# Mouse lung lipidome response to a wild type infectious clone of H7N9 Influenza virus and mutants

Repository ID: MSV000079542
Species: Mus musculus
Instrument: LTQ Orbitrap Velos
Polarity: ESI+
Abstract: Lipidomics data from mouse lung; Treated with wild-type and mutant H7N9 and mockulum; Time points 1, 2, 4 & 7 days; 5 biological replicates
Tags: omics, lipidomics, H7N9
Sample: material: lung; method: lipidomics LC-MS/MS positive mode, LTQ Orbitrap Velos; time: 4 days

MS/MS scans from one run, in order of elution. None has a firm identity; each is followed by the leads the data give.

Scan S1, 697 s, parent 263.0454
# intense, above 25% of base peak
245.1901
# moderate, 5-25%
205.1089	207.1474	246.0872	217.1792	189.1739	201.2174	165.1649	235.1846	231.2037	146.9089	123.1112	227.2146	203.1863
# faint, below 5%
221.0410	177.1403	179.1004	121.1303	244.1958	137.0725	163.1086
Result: Ion formula probably C13H12O4P+. This scan alone may not settle the call. Some main peaks are unassigned, so the spectrum may be mixed.

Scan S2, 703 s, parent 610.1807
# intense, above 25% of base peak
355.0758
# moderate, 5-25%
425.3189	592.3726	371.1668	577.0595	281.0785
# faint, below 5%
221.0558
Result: Reads as siloxane background ion. This scan alone may not settle the call.

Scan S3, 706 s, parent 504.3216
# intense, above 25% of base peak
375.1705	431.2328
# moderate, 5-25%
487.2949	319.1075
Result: Ion formula probably C29H47NO4P+.
Annotated peaks: 487.2949 = C29H44O4P+ (NH3 lost); 431.2328 = C25H36O4P+ (C4H11N lost); 375.1705 = C21H28O4P+; 319.1075 = C17H20O4P+
Chance of each structure for C29H43O4P [M+NH4]+: CC(C)(C)c1cc2c(c(C(C)(C)C)c1)OP(=O)(O)Oc1c(cc(C(C)(C)C)cc1C(C)(C)C)C2: 0.39; not listed: 0.61

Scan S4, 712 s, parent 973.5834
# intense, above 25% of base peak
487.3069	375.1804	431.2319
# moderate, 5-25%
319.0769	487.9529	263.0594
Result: Ion formula probably C58H87O8P2+. This scan alone may not settle the call.
Annotated peaks: 487.3069 = C26H49O4P2+; 263.0594 = C10H17O4P2+
Chance of each structure for C29H43O4P [2M+H]+: CC(C)(C)c1cc2c(c(C(C)(C)C)c1)OP(=O)(O)Oc1c(cc(C(C)(C)C)cc1C(C)(C)C)C2: 0.30; not listed: 0.70

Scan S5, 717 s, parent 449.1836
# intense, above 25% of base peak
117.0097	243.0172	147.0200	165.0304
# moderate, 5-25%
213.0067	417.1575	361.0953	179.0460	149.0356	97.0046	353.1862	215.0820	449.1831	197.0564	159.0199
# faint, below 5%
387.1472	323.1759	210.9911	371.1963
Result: Ion formula probably C20H35O7P2+.
Annotated peaks: 449.1831 = C20H35O7P2+ (precursor); 417.1575 = C19H31O6P2+ (CH4O lost); 387.1472 = C18H29O5P2+ (C2H6O2 lost); 361.0953 = C15H23O6P2+ (C5H12O lost); 353.1862 = C19H30O4P+ (CH5O3P lost); 323.1759 = C18H28O3P+; 243.0172 = C6H13O6P2+; 215.0820 = C10H16O3P+; 213.0067 = C5H11O5P2+; 210.9911 = C5H9O5P2+; 179.0460 = C6H12O4P+; 165.0304 = C5H10O4P+; 159.0199 = C6H8O3P+; 149.0356 = C5H10O3P+; 147.0200 = C5H8O3P+; 97.0046 = CH6O3P+

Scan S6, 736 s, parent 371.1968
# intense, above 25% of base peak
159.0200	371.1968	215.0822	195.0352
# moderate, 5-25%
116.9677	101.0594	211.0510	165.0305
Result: Reads as metal adduct ion.

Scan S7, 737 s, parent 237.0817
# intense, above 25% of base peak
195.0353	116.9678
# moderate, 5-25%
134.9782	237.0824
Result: Probably not a sample metabolite as such: calcium adduct ion, CaC8H21O3S+.

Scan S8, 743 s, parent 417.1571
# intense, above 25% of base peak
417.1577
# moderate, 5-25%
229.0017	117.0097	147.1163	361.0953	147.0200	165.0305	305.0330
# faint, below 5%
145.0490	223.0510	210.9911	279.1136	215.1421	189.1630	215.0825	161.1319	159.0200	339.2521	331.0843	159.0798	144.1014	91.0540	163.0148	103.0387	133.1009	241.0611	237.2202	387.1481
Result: Likely formula C19H30O6P2 ([M+H]+, ion C19H31O6P2+).
Annotated peaks: 417.1577 = C19H31O6P2+ (precursor); 387.1481 = C18H29O5P2+ (CH2O lost); 361.0953 = C15H23O6P2+ (C4H8 lost); 331.0843 = C14H21O5P2+ (C5H10O lost); 305.0330 = C11H15O6P2+; 279.1136 = C15H20O3P+; 237.2202 = C16H29O+; 229.0017 = C5H11O6P2+; 223.0510 = C11H12O3P+; 215.1421 = C15H19O+; 215.0825 = C10H16O3P+; 210.9911 = C5H9O5P2+; 189.1630 = C14H21+; 161.1319 = C12H17+; 159.0798 = C11H11O+; 159.0200 = C6H8O3P+; 147.1163 = C11H15+; 147.0200 = C5H8O3P+; 133.1009 = C10H13+; 103.0387 = C4H7O3+; 91.0540 = C7H7+
Chance of each structure for C19H30O6P2 [M+H]+: CC(C)(C)c1ccc(OP2OCC3(COP(O)OC3)CO2)c(C(C)(C)C)c1: 0.57; not listed: 0.43

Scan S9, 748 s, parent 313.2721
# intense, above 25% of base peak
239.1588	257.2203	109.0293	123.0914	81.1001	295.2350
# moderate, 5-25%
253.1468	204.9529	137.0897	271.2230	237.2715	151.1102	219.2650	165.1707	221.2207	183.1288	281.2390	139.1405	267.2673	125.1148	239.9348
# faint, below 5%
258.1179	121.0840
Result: Ion formula probably C19H37O3+. This scan alone may not settle the call. Some main peaks are unassigned, so the spectrum may be mixed.

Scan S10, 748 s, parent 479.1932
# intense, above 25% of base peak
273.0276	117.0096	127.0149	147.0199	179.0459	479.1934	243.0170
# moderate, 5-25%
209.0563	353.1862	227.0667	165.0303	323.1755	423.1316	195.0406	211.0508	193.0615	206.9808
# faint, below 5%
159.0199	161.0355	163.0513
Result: Likely formula C21H36O8P2 ([M+H]+, ion C21H37O8P2+).
Annotated peaks: 479.1934 = C21H37O8P2+ (precursor); 423.1316 = C17H29O8P2+ (C4H8 lost); 353.1862 = C19H30O4P+; 323.1755 = C18H28O3P+; 273.0276 = C7H15O7P2+; 243.0170 = C6H13O6P2+; 211.0508 = C10H12O3P+; 209.0563 = C7H14O5P+; 206.9808 = C2H9O7P2+; 195.0406 = C6H12O5P+; 193.0615 = C7H14O4P+; 179.0459 = C6H12O4P+; 165.0303 = C5H10O4P+; 163.0513 = C6H12O3P+; 161.0355 = C6H10O3P+; 159.0199 = C6H8O3P+; 147.0199 = C5H8O3P+; 127.0149 = C2H8O4P+
Chance of each structure for C21H36O8P2 [M+H]+: COP(=O)(OC)OCC1(CO)COP(Oc2ccc(C(C)(C)C)cc2C(C)(C)C)OC1 (in silico): 0.13; not listed: 0.87

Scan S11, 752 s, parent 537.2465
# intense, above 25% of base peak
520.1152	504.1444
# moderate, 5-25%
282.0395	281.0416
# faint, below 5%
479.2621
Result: Reads as siloxane background ion. This scan alone may not settle the call.

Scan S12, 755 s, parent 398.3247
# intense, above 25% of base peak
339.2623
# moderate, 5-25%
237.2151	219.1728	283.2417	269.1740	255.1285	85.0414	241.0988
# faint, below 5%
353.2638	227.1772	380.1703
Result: The ion is C23H44NO4+. This scan alone may not settle the call. Some main peaks are unassigned, so the spectrum may be mixed.

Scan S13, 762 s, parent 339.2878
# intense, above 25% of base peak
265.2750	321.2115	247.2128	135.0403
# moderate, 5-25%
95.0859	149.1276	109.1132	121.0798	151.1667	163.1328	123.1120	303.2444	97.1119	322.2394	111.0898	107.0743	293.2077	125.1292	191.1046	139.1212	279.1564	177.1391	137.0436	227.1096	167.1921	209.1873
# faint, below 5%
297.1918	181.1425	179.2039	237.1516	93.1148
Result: The ion is C21H39O3+. This scan alone may not settle the call. Some main peaks are unassigned, so the spectrum may be mixed.

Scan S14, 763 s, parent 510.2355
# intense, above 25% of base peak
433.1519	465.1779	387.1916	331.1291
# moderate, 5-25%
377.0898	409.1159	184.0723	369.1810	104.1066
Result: Losses from the precursor: C2H7N to 465.1779. Small ions: 104.1066 C5H14NO+. Candidate ion formulas, none certain: C31H32N3O4+ (88% of fragment height).

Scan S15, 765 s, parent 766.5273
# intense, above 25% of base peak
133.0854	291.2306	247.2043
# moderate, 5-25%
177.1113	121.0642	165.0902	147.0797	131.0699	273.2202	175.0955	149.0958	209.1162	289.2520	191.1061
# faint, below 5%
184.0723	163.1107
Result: [M+NH4]+ of C39H72O13; a weak lead is CCCCCCCCCc1ccc(OCCOCCOCCOCCOCCOCCOCCOCCOCCOCCOCCOCCO)cc1 or something close to it. Likely class: Phenol ethers.
Annotated peaks: 291.2306 = C19H31O2+; 289.2520 = C20H33O+; 273.2202 = C19H29O+; 247.2043 = C17H27O+; 209.1162 = C12H17O3+; 191.1061 = C12H15O2+; 177.1113 = C8H17O4+; 175.0955 = C8H15O4+; 165.0902 = C10H13O2+; 163.1107 = C11H15O+; 149.0958 = C10H13O+; 147.0797 = C10H11O+; 133.0854 = C6H13O3+; 131.0699 = C6H11O3+; 121.0642 = C8H9O+
Chance of each structure for C39H72O13 [M+NH4]+: CCCCCCCCCc1ccc(OCCOCCOCCOCCOCCOCCOCCOCCOCCOCCOCCOCCO)cc1: 0.29; CCC(C)CCC(CC)c1ccc(OCCOCCOCCOCCOCCOCCOCCOCCOCCOCCOCCOCCO)cc1: 0.04; CCCCCCC(C)(C)c1ccc(OCCOCCOCCOCCOCCOCCOCCOCCOCCOCCOCCOCCO)cc1: 0.03; not listed: 0.64
